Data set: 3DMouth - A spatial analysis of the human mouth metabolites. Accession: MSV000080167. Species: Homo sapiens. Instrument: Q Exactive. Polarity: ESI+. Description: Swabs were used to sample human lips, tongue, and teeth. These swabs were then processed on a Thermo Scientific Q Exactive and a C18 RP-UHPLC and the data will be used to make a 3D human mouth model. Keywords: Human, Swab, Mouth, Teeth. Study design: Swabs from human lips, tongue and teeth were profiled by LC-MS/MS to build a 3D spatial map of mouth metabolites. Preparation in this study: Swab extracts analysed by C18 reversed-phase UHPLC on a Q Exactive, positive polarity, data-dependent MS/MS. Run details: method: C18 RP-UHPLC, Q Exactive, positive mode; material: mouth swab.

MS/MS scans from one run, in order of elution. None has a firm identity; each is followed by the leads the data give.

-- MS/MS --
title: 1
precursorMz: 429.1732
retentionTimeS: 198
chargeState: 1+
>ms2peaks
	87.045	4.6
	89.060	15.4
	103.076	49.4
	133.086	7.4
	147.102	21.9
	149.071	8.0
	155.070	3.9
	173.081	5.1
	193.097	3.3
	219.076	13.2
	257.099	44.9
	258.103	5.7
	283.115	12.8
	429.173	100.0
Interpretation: C18H30NaO10+; most likely C18H30O10 as [M+Na]+. No structure assigned. Class: Carboxylic acids and derivatives. A better scan would help confirm this.
Possible structures for C18H30O10 [M+Na]+ (probability): O=C(O)CCCCC(=O)OCCOCCOCCOC(=O)CCCCC(=O)O (0.34); none of these (0.66)
Peaks: m/z 87.045 C4H7O2+; m/z 89.060 C4H9O2+; m/z 103.076 C5H11O2+; m/z 147.102 C7H15O3+; m/z 257.099 C10H18NaO6+; m/z 283.115 C12H20NaO6+; m/z 429.173 C18H30NaO10+ (precursor)

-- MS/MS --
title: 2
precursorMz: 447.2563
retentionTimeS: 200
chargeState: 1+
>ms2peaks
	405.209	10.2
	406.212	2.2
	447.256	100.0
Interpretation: C20H40NaO9+; most likely C20H40O9 as [M+Na]+. No structure assigned. This ion alone may not settle the call.
Peaks: m/z 405.209 C17H34NaO9+; m/z 447.256 C20H40NaO9+ (precursor)

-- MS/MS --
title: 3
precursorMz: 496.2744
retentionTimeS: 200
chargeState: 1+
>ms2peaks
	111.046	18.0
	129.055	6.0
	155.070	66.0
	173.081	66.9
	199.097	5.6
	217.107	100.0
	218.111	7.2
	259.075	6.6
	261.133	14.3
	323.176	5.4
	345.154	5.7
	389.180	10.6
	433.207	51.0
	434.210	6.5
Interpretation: C22H42NO11+; most likely C22H38O11 as [M+NH4]+. No structure assigned.
Peaks: m/z 111.046 C6H7O2+; m/z 129.055 C6H9O3+; m/z 199.097 C10H15O4+; m/z 217.107 C10H17O5+; m/z 259.075 C18H11O2+; m/z 261.133 C12H21O6+; m/z 433.207 C20H33O10+

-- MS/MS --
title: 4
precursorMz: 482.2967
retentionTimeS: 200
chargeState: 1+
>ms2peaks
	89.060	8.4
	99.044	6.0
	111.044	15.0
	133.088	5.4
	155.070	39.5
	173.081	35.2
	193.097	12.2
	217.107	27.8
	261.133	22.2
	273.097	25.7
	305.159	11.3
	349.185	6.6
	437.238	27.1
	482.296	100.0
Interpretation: Best ion formula, uncertain: C22H44NO10+.
Peaks: m/z 89.060 C4H9O2+; m/z 99.044 C5H7O2+; m/z 111.044 C6H7O2+; m/z 217.107 C10H17O5+; m/z 261.133 C12H21O6+; m/z 305.159 C14H25O7+; m/z 349.185 C16H29O8+; m/z 437.238 C20H37O10+; m/z 482.296 C22H44NO10+ (precursor)

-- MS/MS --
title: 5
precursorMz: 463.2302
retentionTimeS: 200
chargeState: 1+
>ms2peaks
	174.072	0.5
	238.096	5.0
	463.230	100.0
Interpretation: C20H40KO9+; most likely C20H40O9 as [M+K]+. No structure assigned. Class: Organooxygen compounds. This ion alone may not settle the call.

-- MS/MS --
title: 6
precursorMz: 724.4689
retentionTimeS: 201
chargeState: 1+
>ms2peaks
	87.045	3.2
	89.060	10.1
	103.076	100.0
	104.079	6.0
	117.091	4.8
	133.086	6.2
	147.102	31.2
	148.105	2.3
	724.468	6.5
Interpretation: Tentatively COCCOCCOCCOCCOCCOCCOCCOCCOCCOCCOCCOCCOCCOCCOCCOC (C32H66O16, [M+NH4]+).
Possible structures for C32H66O16 [M+NH4]+ (probability): COCCOCCOCCOCCOCCOCCOCCOCCOCCOCCOCCOCCOCCOCCOCCOC (0.67); none of these (0.33)
Peaks: m/z 89.060 C4H9O2+; m/z 103.076 C5H11O2+; m/z 117.091 C6H13O2+; m/z 147.102 C7H15O3+; m/z 724.468 C32H70NO16+ (precursor)

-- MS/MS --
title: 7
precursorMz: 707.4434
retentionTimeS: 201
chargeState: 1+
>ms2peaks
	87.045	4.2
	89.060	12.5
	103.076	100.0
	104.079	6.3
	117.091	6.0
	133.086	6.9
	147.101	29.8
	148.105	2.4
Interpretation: Best ion formula, uncertain: C32H67O16+.
Possible structures for C32H66O16 [M+H]+ (probability): COCCOCCOCCOCCOCCOCCOCCOCCOCCOCCOCCOCCOCCOCCOCCOC (0.46); none of these (0.54)
Peaks: m/z 87.045 C4H7O2+; m/z 89.060 C4H9O2+; m/z 103.076 C5H11O2+; m/z 117.091 C6H13O2+; m/z 147.101 C7H15O3+

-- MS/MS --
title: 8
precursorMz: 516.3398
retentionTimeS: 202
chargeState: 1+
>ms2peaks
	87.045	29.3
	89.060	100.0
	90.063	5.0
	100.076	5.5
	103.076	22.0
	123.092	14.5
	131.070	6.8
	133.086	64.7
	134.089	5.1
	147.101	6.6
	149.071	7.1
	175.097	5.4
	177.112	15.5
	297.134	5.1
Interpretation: Best ion formula, uncertain: C23H50NO11+.
Possible structures for C23H46O11 [M+NH4]+ (probability): C=CCOCCOCCOCCOCCOCCOCCOCCOCCOCCOCCO (0.15); C=C(C)OCCOCCOCCOCCOCCOCCOCCOCCOCCOCCO (in silico) (0.07); none of these (0.78)
Peaks: m/z 87.045 C4H7O2+; m/z 89.060 C4H9O2+; m/z 103.076 C5H11O2+; m/z 131.070 C6H11O3+; m/z 147.101 C7H15O3+; m/z 175.097 C8H15O4+; m/z 177.112 C8H17O4+
